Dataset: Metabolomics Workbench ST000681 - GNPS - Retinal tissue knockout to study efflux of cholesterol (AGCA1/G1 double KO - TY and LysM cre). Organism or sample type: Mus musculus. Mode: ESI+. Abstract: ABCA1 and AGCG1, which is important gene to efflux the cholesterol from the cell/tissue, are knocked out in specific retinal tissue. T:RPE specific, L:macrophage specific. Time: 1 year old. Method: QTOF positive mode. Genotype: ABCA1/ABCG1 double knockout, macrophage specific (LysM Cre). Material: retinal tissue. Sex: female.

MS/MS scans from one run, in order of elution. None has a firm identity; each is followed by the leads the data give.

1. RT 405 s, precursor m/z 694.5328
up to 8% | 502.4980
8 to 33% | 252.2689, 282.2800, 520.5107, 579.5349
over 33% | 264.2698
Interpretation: Ion formula probably C37H77NO8P+. This scan alone may not settle the call.
Peak assignments: 252.2689 = C17H34N+; 264.2698 = C18H34N+; 282.2800 = C18H36NO+; 502.4980 = C34H64NO+; 520.5107 = C34H66NO2+

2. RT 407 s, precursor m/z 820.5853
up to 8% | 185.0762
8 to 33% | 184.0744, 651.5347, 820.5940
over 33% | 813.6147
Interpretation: Composition C47H83NO8P+; not identified further. Some main peaks are unassigned, so the spectrum may be mixed.

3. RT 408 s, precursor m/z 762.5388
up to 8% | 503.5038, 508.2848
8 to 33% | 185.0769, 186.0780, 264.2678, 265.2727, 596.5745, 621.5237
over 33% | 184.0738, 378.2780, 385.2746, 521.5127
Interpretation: Ion formula probably C44H77NO7P+. This scan alone may not settle the call.
Peak assignments: 184.0738 = C5H15NO4P+; 264.2678 = C18H34N+; 508.2848 = C27H43NO6P+; 521.5127 = C38H65+

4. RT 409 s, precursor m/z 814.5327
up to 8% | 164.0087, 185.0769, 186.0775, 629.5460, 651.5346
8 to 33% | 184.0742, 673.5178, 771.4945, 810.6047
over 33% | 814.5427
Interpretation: Ion formula probably C45H78NNaO8P+. Likely class: Glycerophospholipids.
Peak assignments: 164.0087 = C2H8NNaO4P+; 673.5178 = C43H70NaO4+; 771.4945 = C43H73NaO8P+; 814.5427 = precursor

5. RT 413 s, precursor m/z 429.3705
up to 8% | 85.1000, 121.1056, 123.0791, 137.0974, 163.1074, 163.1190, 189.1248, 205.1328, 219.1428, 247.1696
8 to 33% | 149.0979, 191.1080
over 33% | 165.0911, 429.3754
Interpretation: Ion formula probably C29H49O2+. This spectrum alone may not be enough to confirm it.
Peak assignments: 137.0974 = C9H13O+; 165.0911 = C10H13O2+; 191.1080 = C12H15O2+; 247.1696 = C16H23O2+; 429.3754 = precursor
Ranked candidates for C29H48O2 [M+H]+: 22% CCC(CCC(C)C1CCC2C3C(=O)C=C4CC(O)CCC4(C)C3CCC12C)C(C)C; 3% Stigmastane-3,6-dione, CCC(CCC(C)C1CCC2C3CC(=O)C4CC(=O)CCC4(C)C3CCC12C)C(C)C; 3% CCC(CCC(C)C1CCC2C3C(C=O)=C4CC(O)CCC4(C)C3CCC12C)C(C)C; 72% not listed

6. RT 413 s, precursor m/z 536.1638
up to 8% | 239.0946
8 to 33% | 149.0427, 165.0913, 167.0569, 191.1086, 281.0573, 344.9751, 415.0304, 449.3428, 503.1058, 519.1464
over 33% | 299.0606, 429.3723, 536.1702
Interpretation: Likely siloxane background ion. This scan alone may not settle the call.

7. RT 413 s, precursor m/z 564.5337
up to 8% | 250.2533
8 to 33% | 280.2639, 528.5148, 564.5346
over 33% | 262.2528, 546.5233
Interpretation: A weak lead: Cer 36:2;O2, C36H69NO3, [M+H]+.
Peak assignments: 250.2533 = C17H32N+; 262.2528 = C18H32N+; 280.2639 = C18H34NO+; 528.5148 = C36H66NO+; 546.5233 = C36H68NO2+; 564.5346 = precursor

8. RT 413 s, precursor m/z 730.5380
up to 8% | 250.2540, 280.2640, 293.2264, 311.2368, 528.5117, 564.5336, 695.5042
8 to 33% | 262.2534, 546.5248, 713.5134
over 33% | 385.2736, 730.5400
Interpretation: Composition C47H72NO5+; not identified further. Likely class: Glycerolipids. This scan alone may not settle the call.
Peak assignments: 250.2540 = C17H32N+; 262.2534 = C18H32N+; 280.2640 = C18H34NO+; 293.2264 = C22H29+; 311.2368 = C22H31O+; 385.2736 = C25H37O3+; 695.5042 = C47H67O4+; 713.5134 = C47H69O5+; 730.5400 = precursor

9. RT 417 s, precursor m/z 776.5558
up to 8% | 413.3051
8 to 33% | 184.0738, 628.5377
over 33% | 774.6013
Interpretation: Composition C45H79NO7P+; not identified further. This scan alone may not settle the call. Some main peaks are unassigned, so the spectrum may be mixed.

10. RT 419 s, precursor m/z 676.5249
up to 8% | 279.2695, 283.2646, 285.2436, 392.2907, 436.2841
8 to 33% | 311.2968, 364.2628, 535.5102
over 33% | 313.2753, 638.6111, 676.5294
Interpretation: Composition C37H75NO7P+; not identified further.
Peak assignments: 279.2695 = C19H35O+; 283.2646 = C18H35O2+; 285.2436 = C17H33O3+; 311.2968 = C20H39O2+; 313.2753 = C19H37O3+; 392.2907 = C20H43NO4P+; 436.2841 = C21H43NO6P+; 535.5102 = C35H67O3+; 676.5294 = precursor

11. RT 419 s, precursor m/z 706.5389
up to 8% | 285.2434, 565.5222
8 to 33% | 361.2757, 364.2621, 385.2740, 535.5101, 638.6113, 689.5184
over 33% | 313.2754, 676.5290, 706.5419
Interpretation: Ion formula probably C38H77NO8P+. Likely class: Glycerophospholipids.
Peak assignments: 285.2434 = C17H33O3+; 313.2754 = C19H37O3+; 361.2757 = C23H37O3+; 535.5101 = C35H67O3+; 565.5222 = C36H69O4+; 676.5290 = C37H75NO7P+; 706.5419 = precursor

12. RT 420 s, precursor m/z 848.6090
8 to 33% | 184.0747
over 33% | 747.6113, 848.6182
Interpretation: Ion formula probably C49H87NO8P+. This scan alone may not settle the call.

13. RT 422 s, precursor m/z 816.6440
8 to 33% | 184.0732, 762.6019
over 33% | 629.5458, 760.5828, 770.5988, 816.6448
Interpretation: Ion formula probably C46H91NO8P+. This scan alone may not settle the call.

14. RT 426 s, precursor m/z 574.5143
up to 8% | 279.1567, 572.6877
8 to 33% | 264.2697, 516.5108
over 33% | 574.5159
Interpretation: Likely formula C35H69NO3 ([M+Na]+, ion C35H69NNaO3+).
Peak assignments: 264.2697 = C18H34N+; 516.5108 = C33H67NNaO+; 574.5159 = precursor

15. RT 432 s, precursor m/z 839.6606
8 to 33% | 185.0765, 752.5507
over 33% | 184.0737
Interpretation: Likely formula C48H88NO7P ([M+NH4]+, ion C48H92N2O7P+).
Peak assignments: 184.0737 = C5H15NO4P+

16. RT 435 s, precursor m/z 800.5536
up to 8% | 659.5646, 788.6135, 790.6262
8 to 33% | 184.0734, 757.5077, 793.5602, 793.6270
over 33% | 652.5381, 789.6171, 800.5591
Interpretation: Composition C45H80NNaO7P+; not identified further. This ion alone may not settle the call.

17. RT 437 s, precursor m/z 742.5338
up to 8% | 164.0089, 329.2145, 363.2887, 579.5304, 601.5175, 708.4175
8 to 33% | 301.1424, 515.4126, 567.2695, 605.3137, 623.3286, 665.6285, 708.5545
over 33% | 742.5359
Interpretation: Ion formula probably C39H78NNaO8P+. This ion alone may not settle the call.

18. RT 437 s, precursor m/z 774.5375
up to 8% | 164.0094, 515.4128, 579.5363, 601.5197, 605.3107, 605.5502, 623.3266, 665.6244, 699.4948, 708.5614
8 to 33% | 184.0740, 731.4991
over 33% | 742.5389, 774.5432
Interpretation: Composition C43H78NNaO7P+; not identified further. This ion alone may not settle the call.

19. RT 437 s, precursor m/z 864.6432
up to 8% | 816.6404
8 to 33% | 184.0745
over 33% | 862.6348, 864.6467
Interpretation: Ion formula probably C50H91NO8P+.

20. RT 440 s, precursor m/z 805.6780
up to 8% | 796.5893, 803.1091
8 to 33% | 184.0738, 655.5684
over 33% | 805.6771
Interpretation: A weak lead: SM 40:0;O3, C45H93N2O7P, [M+H]+.
Peak assignments: 184.0738 = C5H15NO4P+; 805.6771 = precursor

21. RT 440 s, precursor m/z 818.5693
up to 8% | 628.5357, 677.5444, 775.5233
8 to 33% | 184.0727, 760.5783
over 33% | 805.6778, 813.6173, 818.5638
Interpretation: Ion formula probably C45H82NNaO8P+. Some main peaks are unassigned, so the spectrum may be mixed.

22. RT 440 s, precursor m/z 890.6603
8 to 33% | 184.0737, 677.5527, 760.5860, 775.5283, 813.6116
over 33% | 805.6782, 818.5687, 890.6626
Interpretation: Ion formula probably C52H93NO8P+.
Peak assignments: 184.0737 = C5H15NO4P+; 775.5283 = C45H76O8P+; 818.5687 = C47H81NO8P+; 890.6626 = precursor

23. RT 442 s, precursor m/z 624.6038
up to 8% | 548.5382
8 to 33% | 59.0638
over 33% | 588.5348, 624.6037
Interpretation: Likely inorganic or metal-containing ion.

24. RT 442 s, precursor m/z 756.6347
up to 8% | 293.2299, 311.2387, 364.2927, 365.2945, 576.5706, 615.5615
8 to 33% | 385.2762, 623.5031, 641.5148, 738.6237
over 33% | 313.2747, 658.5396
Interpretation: Probably HexCer 38:1;O2, C44H85NO8, as [M+H]+.
Peak assignments: 311.2387 = C22H31O+; 313.2747 = C19H37O3+; 385.2762 = C25H37O3+; 576.5706 = C38H74NO2+; 658.5396 = C41H72NO5+; 738.6237 = C44H84NO7+

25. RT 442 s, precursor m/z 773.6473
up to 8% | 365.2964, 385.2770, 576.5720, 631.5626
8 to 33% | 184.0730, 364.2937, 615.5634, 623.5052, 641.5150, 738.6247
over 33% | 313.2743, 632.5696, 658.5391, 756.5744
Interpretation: Ion formula probably C44H90N2O6P+.

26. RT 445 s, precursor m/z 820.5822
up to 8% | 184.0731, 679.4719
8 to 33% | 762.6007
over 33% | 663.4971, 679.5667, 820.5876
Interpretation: Ion formula probably C47H83NO8P+. Likely class: Glycerophospholipids.
Peak assignments: 184.0731 = C5H15NO4P+; 663.4971 = C36H72O8P+; 679.4719 = C39H68O7P+; 679.5667 = C45H75O4+; 820.5876 = precursor

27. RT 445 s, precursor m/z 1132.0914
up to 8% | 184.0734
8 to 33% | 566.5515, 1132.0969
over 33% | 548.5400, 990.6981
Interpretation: Composition C72H143N2O6+; not identified further. This ion alone may not settle the call. Some main peaks are unassigned, so the spectrum may be mixed.

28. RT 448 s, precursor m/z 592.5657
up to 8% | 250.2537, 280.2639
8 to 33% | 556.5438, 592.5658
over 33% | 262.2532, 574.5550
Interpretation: A weak lead: Cer 38:2;O2, C38H73NO3, [M+H]+.
Peak assignments: 250.2537 = C17H32N+; 262.2532 = C18H32N+; 280.2639 = C18H34NO+; 556.5438 = C38H70NO+; 574.5550 = C38H72NO2+; 592.5658 = precursor

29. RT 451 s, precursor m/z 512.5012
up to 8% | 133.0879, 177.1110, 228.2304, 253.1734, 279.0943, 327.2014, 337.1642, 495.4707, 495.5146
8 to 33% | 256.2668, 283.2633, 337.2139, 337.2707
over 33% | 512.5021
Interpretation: Ion formula probably C32H66NO3+.
